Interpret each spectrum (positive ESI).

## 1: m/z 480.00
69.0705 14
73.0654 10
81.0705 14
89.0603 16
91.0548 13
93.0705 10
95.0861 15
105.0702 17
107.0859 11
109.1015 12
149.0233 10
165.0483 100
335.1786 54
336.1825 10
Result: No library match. No confident formula. Low-mass fragments fit 109.1015 C8H13+, 107.0859 C8H11+, 105.0702 C8H9+, 91.0548 C7H7+. It comes off at 708 s.

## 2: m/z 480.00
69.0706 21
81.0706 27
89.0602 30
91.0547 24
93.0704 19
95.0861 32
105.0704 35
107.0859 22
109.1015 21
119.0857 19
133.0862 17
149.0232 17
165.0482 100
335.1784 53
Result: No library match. No confident formula. Low-mass fragments fit 149.0232 C8H5O3+, 133.0862 C6H13O3+, 119.0857 C9H11+, 109.1015 C8H13+, 107.0859 C8H11+, 93.0704 C7H9+, 91.0547 C7H7+, 89.0602 C4H9O2+. Commonly read as 149.0232 (phthalate), 133.0862 (polyethylene glycol unit), 91.0547 (benzyl or tropylium), though other structures fit. It comes off at 708 s.

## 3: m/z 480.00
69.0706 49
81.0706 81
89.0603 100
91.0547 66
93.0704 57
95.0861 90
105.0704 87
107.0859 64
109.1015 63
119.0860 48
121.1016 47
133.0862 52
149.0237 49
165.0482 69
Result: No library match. No confident formula. Low-mass fragments fit 133.0862 C6H13O3+, 121.1016 C9H13+, 119.0860 C9H11+, 109.1015 C8H13+, 107.0859 C8H11+, 91.0547 C7H7+. Commonly read as 133.0862 (polyethylene glycol unit), 91.0547 (benzyl or tropylium), though other structures fit. It comes off at 709 s.

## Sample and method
Species named by the depositors: Water
Preparation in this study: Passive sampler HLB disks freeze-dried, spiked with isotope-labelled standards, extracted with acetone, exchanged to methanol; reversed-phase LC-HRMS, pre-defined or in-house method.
Material: river water passive sampler extract
Method: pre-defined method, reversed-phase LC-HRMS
Tags: Network
Repository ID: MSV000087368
